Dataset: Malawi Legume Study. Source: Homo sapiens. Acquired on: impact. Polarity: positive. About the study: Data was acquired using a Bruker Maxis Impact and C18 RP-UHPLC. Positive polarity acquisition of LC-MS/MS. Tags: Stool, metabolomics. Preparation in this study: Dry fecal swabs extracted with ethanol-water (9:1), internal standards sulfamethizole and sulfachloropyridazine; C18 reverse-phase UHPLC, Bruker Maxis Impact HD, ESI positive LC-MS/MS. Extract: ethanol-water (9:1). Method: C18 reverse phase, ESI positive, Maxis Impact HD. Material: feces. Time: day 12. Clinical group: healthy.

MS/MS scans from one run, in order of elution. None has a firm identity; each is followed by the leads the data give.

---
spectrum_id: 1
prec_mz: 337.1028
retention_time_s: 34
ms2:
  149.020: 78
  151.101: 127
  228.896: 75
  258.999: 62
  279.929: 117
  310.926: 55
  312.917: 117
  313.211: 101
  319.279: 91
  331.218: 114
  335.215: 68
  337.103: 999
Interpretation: Best ion formula, uncertain: C18H18NaO5+. This ion alone may not settle the call.

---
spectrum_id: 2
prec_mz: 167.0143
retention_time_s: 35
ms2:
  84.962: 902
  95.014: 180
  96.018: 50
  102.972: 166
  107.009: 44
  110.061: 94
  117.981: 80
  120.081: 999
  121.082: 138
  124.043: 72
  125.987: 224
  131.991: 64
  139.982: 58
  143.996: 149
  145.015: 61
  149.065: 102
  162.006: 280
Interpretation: No confident match or formula.

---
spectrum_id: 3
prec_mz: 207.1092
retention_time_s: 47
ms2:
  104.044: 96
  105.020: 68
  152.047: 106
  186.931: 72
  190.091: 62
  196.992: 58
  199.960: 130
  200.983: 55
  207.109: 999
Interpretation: Best ion formula, uncertain: C9H16N2NaO2+. This ion alone may not settle the call.

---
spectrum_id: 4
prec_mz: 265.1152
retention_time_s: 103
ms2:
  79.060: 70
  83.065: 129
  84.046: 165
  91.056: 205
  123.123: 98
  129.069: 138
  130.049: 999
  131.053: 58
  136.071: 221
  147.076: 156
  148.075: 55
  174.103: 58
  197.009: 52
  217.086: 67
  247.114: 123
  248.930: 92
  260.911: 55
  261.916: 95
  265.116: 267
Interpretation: Likely formula C11H18N2O4 ([M+Na]+, ion C11H18N2NaO4+). This ion alone may not settle the call.
Fragment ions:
265.116 C11H18N2NaO4+ (precursor)
147.076 C5H11N2O3+ (C6H7NaO lost)
130.049 C5H8NO3+ (C6H10NNaO lost)

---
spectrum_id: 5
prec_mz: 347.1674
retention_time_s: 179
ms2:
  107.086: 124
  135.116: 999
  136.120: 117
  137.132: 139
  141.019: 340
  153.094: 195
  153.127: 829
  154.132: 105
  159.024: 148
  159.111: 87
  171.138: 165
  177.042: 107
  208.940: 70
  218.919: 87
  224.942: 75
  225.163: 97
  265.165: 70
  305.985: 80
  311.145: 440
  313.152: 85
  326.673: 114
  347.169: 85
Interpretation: Precursor loses 2 H2O to 311.145. By mass alone: 137.132 C10H17+, 107.086 C8H11+.

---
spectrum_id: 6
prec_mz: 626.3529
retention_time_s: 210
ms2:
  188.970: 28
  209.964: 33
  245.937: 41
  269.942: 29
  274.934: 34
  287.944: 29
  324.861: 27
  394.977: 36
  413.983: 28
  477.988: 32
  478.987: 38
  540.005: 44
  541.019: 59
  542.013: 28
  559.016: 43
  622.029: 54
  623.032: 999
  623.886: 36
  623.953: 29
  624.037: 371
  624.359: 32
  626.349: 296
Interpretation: Best ion formula, uncertain: C30H53NNaO11+. This ion alone may not settle the call. Much of the strong signal is not assigned to this ion.

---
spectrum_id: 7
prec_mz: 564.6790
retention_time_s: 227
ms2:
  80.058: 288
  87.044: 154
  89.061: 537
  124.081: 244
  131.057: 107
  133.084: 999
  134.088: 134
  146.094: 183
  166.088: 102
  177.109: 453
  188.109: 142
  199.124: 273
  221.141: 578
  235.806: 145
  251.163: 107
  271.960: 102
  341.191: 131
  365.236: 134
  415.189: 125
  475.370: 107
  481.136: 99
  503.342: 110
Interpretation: By mass alone: 89.061 C4H9O2+, 87.044 C4H7O2+. Commonly read as 89.061 (polyethylene glycol unit), though other structures fit.

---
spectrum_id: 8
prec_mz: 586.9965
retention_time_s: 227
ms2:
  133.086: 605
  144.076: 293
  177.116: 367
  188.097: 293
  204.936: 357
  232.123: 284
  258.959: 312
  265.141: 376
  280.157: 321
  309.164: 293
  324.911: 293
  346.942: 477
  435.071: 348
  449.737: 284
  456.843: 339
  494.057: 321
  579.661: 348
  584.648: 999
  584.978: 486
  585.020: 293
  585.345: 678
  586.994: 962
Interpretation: No confident match or formula.

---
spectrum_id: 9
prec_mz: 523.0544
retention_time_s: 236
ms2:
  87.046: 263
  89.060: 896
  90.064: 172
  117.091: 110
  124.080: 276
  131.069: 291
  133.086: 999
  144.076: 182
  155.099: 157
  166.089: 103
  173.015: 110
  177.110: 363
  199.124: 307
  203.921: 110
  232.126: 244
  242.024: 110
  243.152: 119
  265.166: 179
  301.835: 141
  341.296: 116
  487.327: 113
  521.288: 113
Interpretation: By mass alone: 144.076 C5H10N3O2+, 89.060 C4H9O2+. Commonly read as 89.060 (polyethylene glycol unit), though other structures fit.

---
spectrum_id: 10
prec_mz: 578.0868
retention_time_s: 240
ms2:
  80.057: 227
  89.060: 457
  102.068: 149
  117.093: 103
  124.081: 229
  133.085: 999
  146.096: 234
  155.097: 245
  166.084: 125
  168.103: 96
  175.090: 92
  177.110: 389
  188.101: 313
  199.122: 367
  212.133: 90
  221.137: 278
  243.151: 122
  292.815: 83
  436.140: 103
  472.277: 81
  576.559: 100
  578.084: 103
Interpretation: By mass alone: 168.103 C9H14NO2+, 89.060 C4H9O2+. Commonly read as 89.060 (polyethylene glycol unit), though other structures fit.

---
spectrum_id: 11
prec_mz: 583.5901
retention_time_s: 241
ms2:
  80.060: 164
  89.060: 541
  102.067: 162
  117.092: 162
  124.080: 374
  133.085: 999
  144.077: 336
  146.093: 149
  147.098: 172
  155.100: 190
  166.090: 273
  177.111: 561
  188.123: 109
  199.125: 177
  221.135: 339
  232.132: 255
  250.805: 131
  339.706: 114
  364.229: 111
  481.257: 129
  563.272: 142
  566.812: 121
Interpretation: By mass alone: 117.092 C6H13O2+, 89.060 C4H9O2+. Commonly read as 89.060 (polyethylene glycol unit), though other structures fit.

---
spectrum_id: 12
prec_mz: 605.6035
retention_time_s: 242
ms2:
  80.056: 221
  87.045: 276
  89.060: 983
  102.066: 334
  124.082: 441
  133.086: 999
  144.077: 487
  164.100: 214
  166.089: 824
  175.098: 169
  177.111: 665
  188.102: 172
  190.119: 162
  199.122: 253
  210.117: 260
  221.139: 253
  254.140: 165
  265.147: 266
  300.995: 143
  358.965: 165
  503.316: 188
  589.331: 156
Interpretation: By mass alone: 89.060 C4H9O2+, 87.045 C4H7O2+. Commonly read as 89.060 (polyethylene glycol unit), though other structures fit.

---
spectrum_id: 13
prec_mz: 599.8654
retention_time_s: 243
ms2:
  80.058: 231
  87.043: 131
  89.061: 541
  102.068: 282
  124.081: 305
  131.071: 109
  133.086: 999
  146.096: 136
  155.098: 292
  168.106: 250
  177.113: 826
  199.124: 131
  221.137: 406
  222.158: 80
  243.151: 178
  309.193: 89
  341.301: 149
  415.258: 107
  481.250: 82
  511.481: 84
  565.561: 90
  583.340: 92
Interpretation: By mass alone: 146.096 C10H12N+, 89.061 C4H9O2+. Commonly read as 89.061 (polyethylene glycol unit), though other structures fit.

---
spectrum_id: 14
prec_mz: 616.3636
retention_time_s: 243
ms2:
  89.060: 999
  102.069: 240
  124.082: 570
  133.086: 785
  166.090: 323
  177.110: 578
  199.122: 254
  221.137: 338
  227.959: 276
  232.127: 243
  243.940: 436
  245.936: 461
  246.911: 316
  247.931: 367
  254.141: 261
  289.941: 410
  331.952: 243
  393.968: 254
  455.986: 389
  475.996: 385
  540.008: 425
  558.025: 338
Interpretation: By mass alone: 89.060 C4H9O2+. Commonly read as 89.060 (polyethylene glycol unit), though other structures fit.

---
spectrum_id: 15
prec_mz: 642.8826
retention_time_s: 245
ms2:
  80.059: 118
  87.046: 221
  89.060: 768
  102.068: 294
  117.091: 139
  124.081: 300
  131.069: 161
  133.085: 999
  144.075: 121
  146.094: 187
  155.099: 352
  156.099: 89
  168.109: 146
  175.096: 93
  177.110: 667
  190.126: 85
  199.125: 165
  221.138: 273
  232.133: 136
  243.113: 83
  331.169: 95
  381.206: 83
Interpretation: By mass alone: 89.060 C4H9O2+. Commonly read as 89.060 (polyethylene glycol unit), though other structures fit.

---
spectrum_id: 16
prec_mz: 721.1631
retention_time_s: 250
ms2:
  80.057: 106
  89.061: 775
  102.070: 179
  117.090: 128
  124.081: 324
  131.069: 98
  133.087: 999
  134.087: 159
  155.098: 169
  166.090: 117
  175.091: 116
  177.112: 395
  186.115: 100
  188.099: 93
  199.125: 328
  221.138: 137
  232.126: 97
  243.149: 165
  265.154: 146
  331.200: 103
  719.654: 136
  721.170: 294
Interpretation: Not annotated.

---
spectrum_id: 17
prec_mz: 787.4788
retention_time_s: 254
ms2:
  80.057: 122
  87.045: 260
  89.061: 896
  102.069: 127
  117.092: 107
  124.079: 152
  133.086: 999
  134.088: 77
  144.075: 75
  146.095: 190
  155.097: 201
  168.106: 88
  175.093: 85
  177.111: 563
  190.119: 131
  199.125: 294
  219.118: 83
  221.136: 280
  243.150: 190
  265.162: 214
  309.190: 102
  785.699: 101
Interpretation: By mass alone: 117.092 C6H13O2+, 87.045 C4H7O2+.

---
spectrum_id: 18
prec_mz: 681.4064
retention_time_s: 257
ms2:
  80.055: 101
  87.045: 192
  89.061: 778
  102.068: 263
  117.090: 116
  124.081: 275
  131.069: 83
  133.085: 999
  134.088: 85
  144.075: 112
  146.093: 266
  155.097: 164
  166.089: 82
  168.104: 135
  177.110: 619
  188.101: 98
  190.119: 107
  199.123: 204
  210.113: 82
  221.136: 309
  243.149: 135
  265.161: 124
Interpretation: By mass alone: 89.061 C4H9O2+, 87.045 C4H7O2+. Commonly read as 89.061 (polyethylene glycol unit), though other structures fit.

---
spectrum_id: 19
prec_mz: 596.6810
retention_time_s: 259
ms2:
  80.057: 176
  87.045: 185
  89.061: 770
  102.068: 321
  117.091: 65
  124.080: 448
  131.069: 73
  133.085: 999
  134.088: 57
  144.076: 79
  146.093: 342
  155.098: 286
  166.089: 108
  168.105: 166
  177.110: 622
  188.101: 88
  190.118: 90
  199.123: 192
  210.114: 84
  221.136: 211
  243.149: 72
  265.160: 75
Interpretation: By mass alone: 144.076 C5H10N3O2+, 89.061 C4H9O2+, 87.045 C4H7O2+. Commonly read as 89.061 (polyethylene glycol unit), though other structures fit.

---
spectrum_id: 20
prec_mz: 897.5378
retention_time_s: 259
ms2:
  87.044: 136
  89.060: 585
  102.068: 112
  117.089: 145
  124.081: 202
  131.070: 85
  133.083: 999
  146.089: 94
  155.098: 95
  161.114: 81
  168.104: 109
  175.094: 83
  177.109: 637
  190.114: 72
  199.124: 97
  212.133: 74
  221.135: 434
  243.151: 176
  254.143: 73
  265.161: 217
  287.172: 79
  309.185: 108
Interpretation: By mass alone: 89.060 C4H9O2+, 87.044 C4H7O2+. Commonly read as 89.060 (polyethylene glycol unit), though other structures fit.

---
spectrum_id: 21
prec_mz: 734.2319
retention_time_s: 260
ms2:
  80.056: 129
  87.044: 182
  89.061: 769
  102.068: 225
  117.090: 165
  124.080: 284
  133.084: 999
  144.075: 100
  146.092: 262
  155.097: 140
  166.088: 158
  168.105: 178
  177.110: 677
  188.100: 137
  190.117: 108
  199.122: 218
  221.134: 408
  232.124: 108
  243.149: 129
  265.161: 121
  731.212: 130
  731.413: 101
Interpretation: By mass alone: 89.061 C4H9O2+, 87.044 C4H7O2+. Commonly read as 89.061 (polyethylene glycol unit), though other structures fit.

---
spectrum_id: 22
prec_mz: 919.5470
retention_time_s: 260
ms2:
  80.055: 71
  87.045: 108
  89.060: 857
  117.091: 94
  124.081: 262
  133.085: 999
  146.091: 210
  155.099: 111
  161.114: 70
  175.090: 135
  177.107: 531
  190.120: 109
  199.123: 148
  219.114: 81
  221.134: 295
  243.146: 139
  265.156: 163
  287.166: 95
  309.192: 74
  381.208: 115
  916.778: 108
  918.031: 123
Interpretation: By mass alone: 146.091 C5H12N3O2+, 89.060 C4H9O2+, 87.045 C4H7O2+. Commonly read as 89.060 (polyethylene glycol unit), though other structures fit.
